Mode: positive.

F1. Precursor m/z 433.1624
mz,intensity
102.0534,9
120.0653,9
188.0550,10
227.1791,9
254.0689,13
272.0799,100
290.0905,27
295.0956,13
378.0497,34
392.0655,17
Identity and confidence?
Low-mass fragments fit 120.0653 C4H10NO3+. Retention time: 247 s.

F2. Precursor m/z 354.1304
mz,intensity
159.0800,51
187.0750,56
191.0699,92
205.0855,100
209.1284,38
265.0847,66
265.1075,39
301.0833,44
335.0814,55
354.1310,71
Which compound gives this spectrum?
Probably not a sample metabolite as such: calcium adduct ion, CaC11H26N2O8+. Retention time: 227 s.

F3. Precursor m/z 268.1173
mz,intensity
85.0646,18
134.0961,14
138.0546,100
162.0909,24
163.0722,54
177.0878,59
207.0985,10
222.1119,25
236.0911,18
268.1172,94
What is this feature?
Best ion formula, uncertain: C13H18NO5+. Retention time: 230 s.
Peaks: m/z 268.1172 C13H18NO5+ (precursor); m/z 236.0911 C12H14NO4+ (loss of CH4O); m/z 222.1119 C12H16NO3+ (loss of CH2O2); m/z 162.0909 C10H12NO+; m/z 138.0546 C7H8NO2+; m/z 134.0961 C9H12N+; m/z 85.0646 C5H9O+

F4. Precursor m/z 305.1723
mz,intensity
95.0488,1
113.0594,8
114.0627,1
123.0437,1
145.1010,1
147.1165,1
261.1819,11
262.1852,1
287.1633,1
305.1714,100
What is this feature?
Best ion formula, uncertain: C16H26NaO4+. Retention time: 245 s.
Peaks: m/z 305.1714 C16H26NaO4+ (precursor); m/z 261.1819 C15H26NaO2+ (loss of CO2); m/z 147.1165 C11H15+; m/z 145.1010 C11H13+; m/z 123.0437 C7H7O2+; m/z 113.0594 C6H9O2+; m/z 95.0488 C6H7O+

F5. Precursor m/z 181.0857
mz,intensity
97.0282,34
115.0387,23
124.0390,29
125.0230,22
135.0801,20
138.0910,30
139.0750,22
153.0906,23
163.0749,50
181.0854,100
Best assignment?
Mass differences fit H2O to 163.0749, CO to 153.0906, C2H2O to 139.0750, C4H8 to 125.0230. Low-mass fragments fit 135.0801 C9H11O+, 125.0230 C6H5O3+, 124.0390 C6H6NO2+, 115.0387 C5H7O3+, 97.0282 C5H5O2+. Retention time: 247 s.

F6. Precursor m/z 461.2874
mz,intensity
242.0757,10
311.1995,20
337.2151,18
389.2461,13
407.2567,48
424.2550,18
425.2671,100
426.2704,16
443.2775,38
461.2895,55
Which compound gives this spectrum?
Ion formula C27H41O6+; adduct and structure open. This scan alone may not settle the call. Retention time: 244 s.
Peaks: m/z 461.2895 C27H41O6+ (precursor); m/z 443.2775 C27H39O5+ (loss of H2O); m/z 425.2671 C27H37O4+ (loss of 2 H2O); m/z 407.2567 C27H35O3+ (loss of 3 H2O); m/z 389.2461 C27H33O2+ (loss of H8O4); m/z 311.1995 C21H27O2+

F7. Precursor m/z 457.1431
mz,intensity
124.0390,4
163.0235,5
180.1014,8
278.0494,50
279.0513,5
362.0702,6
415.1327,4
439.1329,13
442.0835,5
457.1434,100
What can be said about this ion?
Mass differences fit H2O to 439.1329. Candidate ion formulas, none certain: C19H25N2O11+, score 0.51. Top candidate: [M+H]+ of C19H24N2O11. If C19H25N2O11+: fragments: 439.1329 C19H23N2O10+, 415.1327 C17H23N2O10+, 362.0702 C13H16NO11+, 278.0494 C9H12NO9+, 180.1014 C10H14NO2+, 163.0235 C5H7O6+, 124.0390 C6H6NO2+. Retention time: 236 s.

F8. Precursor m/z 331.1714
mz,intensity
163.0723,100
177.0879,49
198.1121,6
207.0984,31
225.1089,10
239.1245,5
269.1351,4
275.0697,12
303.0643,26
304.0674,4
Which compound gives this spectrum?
Best ion formula, uncertain: C12H23N6O5+. Retention time: 230 s.
Candidates, with the chance of each: COCN(COC)c1nc(NC=O)nc(N(COC)COC)n1 as [M+H]+ 0.08; COCN(CO)c1nc(N(CO)COC)nc(N(CO)COC)n1 as [M+H-H2O]+ 0.06; COCN(CO)c1nc(N(CO)CO)nc(N(COC)COC)n1 as [M+H-H2O]+ 0.03; none of these 0.83
Peaks: m/z 239.1245 C9H15N6O2+ (loss of C3H8O3); m/z 225.1089 C8H13N6O2+; m/z 177.0879 C7H9N6+; m/z 163.0723 C6H7N6+

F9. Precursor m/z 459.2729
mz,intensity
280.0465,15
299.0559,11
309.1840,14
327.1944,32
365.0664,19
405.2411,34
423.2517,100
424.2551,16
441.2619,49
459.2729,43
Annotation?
Likely formula C27H38O6 ([M+H]+, ion C27H39O6+). Class: Steroids and steroid derivatives. Retention time: 244 s.
Peaks: m/z 459.2729 C27H39O6+ (precursor); m/z 441.2619 C27H37O5+ (loss of H2O); m/z 423.2517 C27H35O4+ (loss of 2 H2O); m/z 405.2411 C27H33O3+ (loss of 3 H2O); m/z 327.1944 C21H27O3+; m/z 309.1840 C21H25O2+

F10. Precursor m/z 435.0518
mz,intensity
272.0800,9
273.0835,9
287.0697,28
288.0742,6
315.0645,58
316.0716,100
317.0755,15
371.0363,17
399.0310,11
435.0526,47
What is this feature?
Best ion formula, uncertain: C23H15O7S+. This ion alone may not settle the call. Retention time: 235 s.
Peaks: m/z 435.0526 C23H15O7S+ (precursor); m/z 316.0716 C20H12O4+•; m/z 315.0645 C20H11O4+; m/z 287.0697 C19H11O3+

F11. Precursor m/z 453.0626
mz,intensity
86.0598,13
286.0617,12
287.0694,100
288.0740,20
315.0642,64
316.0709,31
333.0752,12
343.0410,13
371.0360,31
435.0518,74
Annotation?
Likely formula C23H16O8S ([M+H]+, ion C23H17O8S+). Retention time: 234 s.
Peaks: m/z 435.0518 C23H15O7S+ (loss of H2O); m/z 343.0410 C21H11O3S+; m/z 333.0752 C20H13O5+; m/z 315.0642 C20H11O4+; m/z 287.0694 C19H11O3+; m/z 286.0617 C19H10O3+•

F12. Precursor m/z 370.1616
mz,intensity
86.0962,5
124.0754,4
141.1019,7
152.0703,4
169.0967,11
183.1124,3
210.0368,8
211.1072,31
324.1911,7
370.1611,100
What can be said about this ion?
Best ion formula, uncertain: C19H25NNaO5+. This scan alone may not settle the call. Retention time: 231 s.

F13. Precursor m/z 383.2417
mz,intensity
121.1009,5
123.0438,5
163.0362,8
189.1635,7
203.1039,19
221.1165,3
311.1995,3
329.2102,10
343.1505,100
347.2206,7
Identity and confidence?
Likely formula C21H34O6 ([M+H]+, ion C21H35O6+). Some main peaks are unassigned, so the spectrum may be mixed. Retention time: 232 s.

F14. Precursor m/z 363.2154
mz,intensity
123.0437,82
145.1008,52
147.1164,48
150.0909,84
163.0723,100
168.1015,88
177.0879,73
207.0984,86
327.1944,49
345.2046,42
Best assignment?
Likely formula C21H30O5 ([M+H]+, ion C21H31O5+). Retention time: 241 s.
Peaks: m/z 345.2046 C21H29O4+ (loss of H2O); m/z 327.1944 C21H27O3+ (loss of 2 H2O); m/z 147.1164 C11H15+; m/z 145.1008 C11H13+; m/z 123.0437 C7H7O2+

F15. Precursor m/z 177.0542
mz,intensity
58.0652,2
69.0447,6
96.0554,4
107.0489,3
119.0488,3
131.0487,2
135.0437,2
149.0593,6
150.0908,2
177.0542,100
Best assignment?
Best ion formula, uncertain: C10H9O3+. Retention time: 228 s.

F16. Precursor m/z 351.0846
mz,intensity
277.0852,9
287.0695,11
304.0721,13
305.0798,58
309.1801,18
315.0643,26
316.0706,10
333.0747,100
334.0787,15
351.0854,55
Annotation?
Likely formula C20H14O6 ([M+H]+, ion C20H15O6+). Retention time: 237 s.
Candidates for C20H14O6 [M+H]+, with the chance of each: 4,7,8,9,10-pentahydroxy-8,9-dihydro-7H-perylen-3-one, O=C1C=Cc2c3ccc(O)c4c3c(c3ccc(O)c1c23)C(O)C(O)C4O 0.23; Stemphyltoxin II, O=C1CCC2(O)c3c(ccc(O)c31)-c1ccc(O)c3c1C2C1OC1C3=O 0.20; Alteichin, O=C1CC(O)C2c3c(ccc(O)c31)-c1ccc(O)c3c1C2(O)C=CC3=O 0.16; none of these 0.41
Peaks: m/z 351.0854 C20H15O6+ (precursor); m/z 333.0747 C20H13O5+ (loss of H2O); m/z 315.0643 C20H11O4+ (loss of 2 H2O); m/z 305.0798 C19H13O4+ (loss of CH2O2); m/z 304.0721 C19H12O4+•; m/z 287.0695 C19H11O3+ (loss of CH2O2 + H2O); m/z 277.0852 C18H13O3+ (loss of C2H2O3)

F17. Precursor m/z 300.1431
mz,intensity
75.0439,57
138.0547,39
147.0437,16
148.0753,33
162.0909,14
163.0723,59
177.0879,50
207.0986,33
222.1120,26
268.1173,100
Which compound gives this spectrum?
Best ion formula, uncertain: C14H22NO6+. Retention time: 231 s.
Candidates for C14H21NO6 [M+H]+, with the chance of each: C=C1C(=O)N(C)C(C(=O)OC)CC1(O)C(CC)C(=O)OC 0.10; none of these 0.90
Peaks: m/z 268.1173 C13H18NO5+ (loss of CH4O); m/z 222.1120 C12H16NO3+ (loss of C2H6O3); m/z 162.0909 C10H12NO+; m/z 148.0753 C9H10NO+; m/z 147.0437 C9H7O2+; m/z 138.0547 C7H8NO2+; m/z 75.0439 C3H7O2+

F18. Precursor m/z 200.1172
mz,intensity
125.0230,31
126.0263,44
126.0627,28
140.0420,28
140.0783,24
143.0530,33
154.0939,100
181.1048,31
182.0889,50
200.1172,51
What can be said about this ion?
Unknown. Retention time: 238 s.

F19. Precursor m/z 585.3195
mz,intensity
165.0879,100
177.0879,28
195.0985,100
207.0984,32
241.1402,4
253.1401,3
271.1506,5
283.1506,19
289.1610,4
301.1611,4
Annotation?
Unassigned. Retention time: 236 s.

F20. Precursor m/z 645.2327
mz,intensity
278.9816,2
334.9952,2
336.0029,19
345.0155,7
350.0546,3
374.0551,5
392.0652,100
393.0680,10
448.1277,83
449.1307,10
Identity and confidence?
Best ion formula, uncertain: C33H39O13+. What was isolated is the M+2 isotope of that ion. Retention time: 237 s.

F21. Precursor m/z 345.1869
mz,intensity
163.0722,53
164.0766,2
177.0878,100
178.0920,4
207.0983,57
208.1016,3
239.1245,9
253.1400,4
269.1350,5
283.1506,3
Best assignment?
Not annotated. Retention time: 230 s.

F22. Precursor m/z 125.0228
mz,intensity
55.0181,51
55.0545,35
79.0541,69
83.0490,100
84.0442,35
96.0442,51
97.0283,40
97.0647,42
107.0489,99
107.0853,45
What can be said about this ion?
Mass differences fit CO to 97.0283. Low-mass fragments fit 97.0283 C5H5O2+, 55.0181 C3H3O+. Retention time: 240 s.

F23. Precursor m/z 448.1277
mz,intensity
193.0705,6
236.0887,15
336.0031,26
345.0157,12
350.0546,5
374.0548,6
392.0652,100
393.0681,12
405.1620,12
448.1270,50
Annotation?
Mass differences fit C4H8 to 392.0652. Candidate ion formulas, none certain: C18H28NO8P2+, score 0.35. Retention time: 237 s.

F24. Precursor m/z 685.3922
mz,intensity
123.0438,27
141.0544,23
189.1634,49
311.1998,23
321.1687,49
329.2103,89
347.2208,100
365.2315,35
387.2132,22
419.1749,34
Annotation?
Low-mass fragments fit 141.0544 C7H9O3+, 123.0438 C7H7O2+. Retention time: 234 s.

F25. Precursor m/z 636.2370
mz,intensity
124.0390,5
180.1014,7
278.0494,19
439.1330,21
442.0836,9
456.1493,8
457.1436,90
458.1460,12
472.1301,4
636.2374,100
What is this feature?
Low-mass fragments fit 124.0390 C6H6NO2+. Candidate ion formulas, none certain: C25H44NNaO14P+, score 0.08. Retention time: 238 s.

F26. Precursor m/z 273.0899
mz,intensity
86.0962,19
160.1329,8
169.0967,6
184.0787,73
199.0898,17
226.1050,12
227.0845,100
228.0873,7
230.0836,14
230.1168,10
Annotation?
Likely formula C11H16N2O4S ([M+H]+, ion C11H17N2O4S+). Class: Carboxylic acids and derivatives. Retention time: 232 s.
Peaks: m/z 230.0836 C10H16NO3S+ (loss of HNCO); m/z 227.0845 C10H15N2O2S+ (loss of CH2O2); m/z 199.0898 C9H15N2OS+ (loss of C2H2O3); m/z 184.0787 C9H14NOS+ (loss of C2H3NO3); m/z 169.0967 C8H13N2O2+; m/z 86.0962 C5H12N+

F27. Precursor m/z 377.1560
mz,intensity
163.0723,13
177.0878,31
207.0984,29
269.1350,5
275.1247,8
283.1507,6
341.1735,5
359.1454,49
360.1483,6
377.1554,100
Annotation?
Likely formula C18H26O7 ([M+Na]+, ion C18H26NaO7+). Retention time: 243 s.
Peaks: m/z 377.1554 C18H26NaO7+ (precursor); m/z 359.1454 C18H24NaO6+ (loss of H2O); m/z 275.1247 C14H20NaO4+; m/z 269.1350 C12H22NaO5+; m/z 207.0984 C10H16NaO3+; m/z 177.0878 C9H14NaO2+; m/z 163.0723 C8H12NaO2+

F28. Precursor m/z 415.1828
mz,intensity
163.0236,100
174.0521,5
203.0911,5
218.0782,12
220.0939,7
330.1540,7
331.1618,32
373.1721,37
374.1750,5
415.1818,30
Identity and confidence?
Likely formula C20H28N2O6 ([M+Na]+, ion C20H28N2NaO6+). This ion alone may not settle the call. Retention time: 238 s.
Peaks: m/z 415.1818 C20H28N2NaO6+ (precursor); m/z 373.1721 C18H26N2NaO5+ (loss of C2H2O); m/z 331.1618 C16H24N2NaO4+ (loss of C4H4O2); m/z 220.0939 C10H15NNaO3+; m/z 218.0782 C10H13NNaO3+; m/z 203.0911 C9H15O5+; m/z 174.0521 C8H9NNaO2+; m/z 163.0236 C5H7O6+

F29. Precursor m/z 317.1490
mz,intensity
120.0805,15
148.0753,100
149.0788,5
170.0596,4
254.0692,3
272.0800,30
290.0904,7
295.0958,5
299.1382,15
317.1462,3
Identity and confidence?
Best ion formula, uncertain: C17H21N2O4+. Retention time: 233 s.
Peaks: m/z 317.1462 C17H21N2O4+ (precursor); m/z 299.1382 C17H19N2O3+ (loss of H2O); m/z 148.0753 C9H10NO+; m/z 120.0805 C8H10N+

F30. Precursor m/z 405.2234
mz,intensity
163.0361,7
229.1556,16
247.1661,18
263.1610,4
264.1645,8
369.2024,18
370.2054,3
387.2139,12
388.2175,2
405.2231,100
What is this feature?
Likely formula C21H34O6 ([M+Na]+, ion C21H34NaO6+). Retention time: 243 s.
Peaks: m/z 405.2231 C21H34NaO6+ (precursor); m/z 387.2139 C21H32NaO5+ (loss of H2O); m/z 263.1610 C14H24NaO3+; m/z 247.1661 C14H24NaO2+; m/z 229.1556 C14H22NaO+; m/z 163.0361 C7H8NaO3+

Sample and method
Source: Alternaria
Mass spectrometer: Q Exactive
This injection: extract: ethyl acetate; material: fungal culture extract; time: 3 weeks; method: C18 reverse phase, positive ESI, Q Exactive
Project: Chemical and Genetic Fungal Diversity
